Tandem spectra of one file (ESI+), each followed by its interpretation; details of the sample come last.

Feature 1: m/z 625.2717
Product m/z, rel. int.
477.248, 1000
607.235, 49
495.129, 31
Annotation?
Formula candidates: C28H41N4O12+ 0.09. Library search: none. RT 69.3 min. Collision energy 35.

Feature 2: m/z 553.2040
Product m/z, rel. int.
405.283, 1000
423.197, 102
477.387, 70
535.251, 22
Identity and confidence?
Formula: undetermined. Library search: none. The spectrum may be mixed. RT 69.7 min. Collision energy 35.

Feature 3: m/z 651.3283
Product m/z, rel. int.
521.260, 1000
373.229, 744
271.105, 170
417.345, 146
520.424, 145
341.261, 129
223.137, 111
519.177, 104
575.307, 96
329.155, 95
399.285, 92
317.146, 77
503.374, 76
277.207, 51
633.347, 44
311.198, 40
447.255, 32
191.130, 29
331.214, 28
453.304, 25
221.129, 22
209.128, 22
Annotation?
Formula candidates: C28H53N4O9P2+ 0.16. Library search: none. RT 70.1 min. Collision energy 35.

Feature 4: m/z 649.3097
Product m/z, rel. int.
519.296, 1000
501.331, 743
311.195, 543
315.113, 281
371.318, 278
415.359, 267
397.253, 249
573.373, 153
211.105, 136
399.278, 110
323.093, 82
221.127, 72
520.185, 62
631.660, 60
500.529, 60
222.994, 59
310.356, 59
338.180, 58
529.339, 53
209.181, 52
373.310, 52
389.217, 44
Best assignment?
Formula candidates: C34H46N2NaO9+ 0.13. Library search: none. RT 70.3 min. Collision energy 35.

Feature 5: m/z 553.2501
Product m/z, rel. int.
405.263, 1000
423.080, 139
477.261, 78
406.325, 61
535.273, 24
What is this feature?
Formula candidates: C25H37N4O10+ 0.09. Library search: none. RT 70.5 min. Collision energy 35.

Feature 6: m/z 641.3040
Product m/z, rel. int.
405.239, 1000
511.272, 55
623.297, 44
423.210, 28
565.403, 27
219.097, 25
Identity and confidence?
Formula candidates: C32H46N2NaO10+ 0.63. The first would be C32H46N2O10 as [M+Na]+. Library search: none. RT 70.7 min. Collision energy 35.

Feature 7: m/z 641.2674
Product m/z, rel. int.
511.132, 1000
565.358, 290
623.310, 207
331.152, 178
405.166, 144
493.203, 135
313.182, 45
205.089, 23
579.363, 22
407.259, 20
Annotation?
Formula candidates: C35H40F3N2O4S+ 0.30. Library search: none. RT 71.0 min. Collision energy 35.

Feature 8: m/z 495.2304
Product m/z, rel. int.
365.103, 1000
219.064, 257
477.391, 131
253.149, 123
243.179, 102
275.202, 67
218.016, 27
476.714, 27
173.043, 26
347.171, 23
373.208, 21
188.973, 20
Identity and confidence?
Formula candidates: C26H34F3N2O2S+ 0.35. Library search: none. RT 71.1 min. Collision energy 35.

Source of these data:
Listed for the study as a whole: Petroselinum crispum, blank sample
MS platform: LTQ-FT (Thermo Fisher Scientific)
Sample metadata: cultivar: Paramount; treatment: cultivation shelf grown, 15N labeled; tissue: root; organism: Petroselinum crispum
Project: LC-MS analysis of parsley
